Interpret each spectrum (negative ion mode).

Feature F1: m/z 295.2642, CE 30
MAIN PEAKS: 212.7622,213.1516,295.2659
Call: Composition C19H35O2-; not identified further. This scan alone may not settle the call. The spectrum may be mixed. Retention time: 7.7 min.

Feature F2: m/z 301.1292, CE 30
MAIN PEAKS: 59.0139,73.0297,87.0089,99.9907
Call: Ion formula probably C14H21O7-. Confidence 0.62. The spectrum may be mixed. Retention time: 7.7 min.
Assigned peaks: 87.0089 C3H3O3-; 73.0297 C3H5O2-; 59.0139 C2H3O2-

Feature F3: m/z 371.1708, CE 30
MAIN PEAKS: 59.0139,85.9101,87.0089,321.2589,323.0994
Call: Ion formula probably C18H27O8-. Confidence 0.89. The spectrum may be mixed. Retention time: 7.7 min.
Assigned peaks: 87.0089 C3H3O3-; 59.0139 C2H3O2-

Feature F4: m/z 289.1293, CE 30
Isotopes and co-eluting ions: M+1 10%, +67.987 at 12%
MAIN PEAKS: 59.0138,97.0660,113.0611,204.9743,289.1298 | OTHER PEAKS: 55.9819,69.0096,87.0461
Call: Ion formula probably C13H21O7-. Confidence 0.80. Retention time: 7.7 min.
Assigned peaks: 289.1298 C13H21O7- precursor; 113.0611 C6H9O2-; 97.0660 C6H9O-; 87.0461 C4H7O2-; 59.0138 C2H3O2-

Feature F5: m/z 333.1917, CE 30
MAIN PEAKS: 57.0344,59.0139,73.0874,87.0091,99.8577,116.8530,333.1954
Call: Ion formula probably C16H29O7-. This scan alone may not settle the call. Confidence 0.88. The spectrum may be mixed. Retention time: 7.7 min.
Assigned peaks: 333.1954 C16H29O7- precursor; 87.0091 C3H3O3-; 59.0139 C2H3O2-; 57.0344 C3H5O-

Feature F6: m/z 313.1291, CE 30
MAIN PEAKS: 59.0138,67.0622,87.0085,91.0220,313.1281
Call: Ion formula probably C15H21O7-. This scan alone may not settle the call. Confidence 0.87. The spectrum may be mixed. Retention time: 7.7 min.
Assigned peaks: 313.1281 C15H21O7- precursor; 87.0085 C3H3O3-; 59.0138 C2H3O2-

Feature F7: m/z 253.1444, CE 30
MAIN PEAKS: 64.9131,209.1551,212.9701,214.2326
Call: Ion C14H21O4-, likely [M-H]- of C14H22O4; structure open. Confidence 0.82. The spectrum may be mixed. Retention time: 7.7 min.
Ranked candidates for C14H22O4 [M-H]-: C=C1C(=O)OC(CCCCCCCC)C1C(=O)O: 26%; 4-methyl-2-octyl-5-oxo-2H-furan-3-carboxylic acid, CCCCCCCCC1OC(=O)C(C)=C1C(=O)O: 3%; none of these: 71%
Assigned peaks: 209.1551 C13H21O2- (loss of CO2)

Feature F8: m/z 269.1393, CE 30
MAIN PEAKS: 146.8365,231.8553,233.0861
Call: Composition C14H21O5-; not identified further. This scan alone may not settle the call. The spectrum may be mixed. Retention time: 7.7 min.

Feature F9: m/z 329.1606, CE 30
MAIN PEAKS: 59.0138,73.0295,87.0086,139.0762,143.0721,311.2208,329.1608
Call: Ion formula probably C16H25O7-. This scan alone may not settle the call. Confidence 0.87. The spectrum may be mixed. Retention time: 7.7 min.
Assigned peaks: 329.1608 C16H25O7- precursor; 143.0721 C7H11O3-; 139.0762 C8H11O2-; 87.0086 C3H3O3-; 73.0295 C3H5O2-; 59.0138 C2H3O2-

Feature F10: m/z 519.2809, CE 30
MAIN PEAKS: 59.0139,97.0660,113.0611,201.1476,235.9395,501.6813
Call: Ion formula probably C25H43O11-. This ion alone may not settle the call. Confidence 0.82. The spectrum may be mixed. Retention time: 7.7 min.
Assigned peaks: 113.0611 C6H9O2-; 97.0660 C6H9O-; 59.0139 C2H3O2-

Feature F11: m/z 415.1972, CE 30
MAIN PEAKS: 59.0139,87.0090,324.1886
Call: Ion formula probably C20H31O9-. Confidence 0.85. The spectrum may be mixed. Retention time: 7.7 min.
Assigned peaks: 87.0090 C3H3O3-; 59.0139 C2H3O2-

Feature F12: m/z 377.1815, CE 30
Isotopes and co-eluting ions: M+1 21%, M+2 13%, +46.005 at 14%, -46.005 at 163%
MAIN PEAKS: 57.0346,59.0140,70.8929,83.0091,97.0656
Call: Composition C17H29O9-; not identified further. This scan alone may not settle the call. Confidence 0.94. Retention time: 7.7 min.
Assigned peaks: 97.0656 C6H9O-; 59.0140 C2H3O2-; 57.0346 C3H5O-

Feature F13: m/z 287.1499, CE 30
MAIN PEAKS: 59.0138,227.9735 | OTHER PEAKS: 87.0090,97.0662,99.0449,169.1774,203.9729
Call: Ion formula probably C14H23O6-. Confidence 0.57. The spectrum may be mixed. Retention time: 7.7 min.
Assigned peaks: 99.0449 C5H7O2-; 97.0662 C6H9O-; 87.0090 C3H3O3-; 59.0138 C2H3O2-

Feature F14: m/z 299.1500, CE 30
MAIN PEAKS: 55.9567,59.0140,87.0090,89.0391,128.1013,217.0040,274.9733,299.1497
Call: Composition C15H23O6-; not identified further. This scan alone may not settle the call. Confidence 0.96. The spectrum may be mixed. Retention time: 7.7 min.
Assigned peaks: 299.1497 C15H23O6- precursor; 89.0391 C7H5-; 87.0090 C3H3O3-; 59.0140 C2H3O2-

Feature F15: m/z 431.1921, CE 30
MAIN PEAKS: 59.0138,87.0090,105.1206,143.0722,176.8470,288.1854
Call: Composition C20H31O10-; not identified further. This scan alone may not settle the call. Confidence 0.93. The spectrum may be mixed. Retention time: 7.7 min.
Assigned peaks: 143.0722 C7H11O3-; 87.0090 C3H3O3-; 59.0138 C2H3O2-

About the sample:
Organism: Caenorhabditis elegans
Instrument: Thermo Orbitrap ID-X Tribrid
Study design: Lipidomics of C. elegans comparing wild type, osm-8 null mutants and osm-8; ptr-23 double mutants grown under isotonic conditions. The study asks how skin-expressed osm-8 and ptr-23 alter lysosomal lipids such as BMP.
Run details: medium: NGM plates with OP50, 51 mM NaCl; material: whole worms (day 1 adults); method: negative mode lipidomics, C18; time: day 1 adult; genotype: osm-8(dr170) mutant
Title: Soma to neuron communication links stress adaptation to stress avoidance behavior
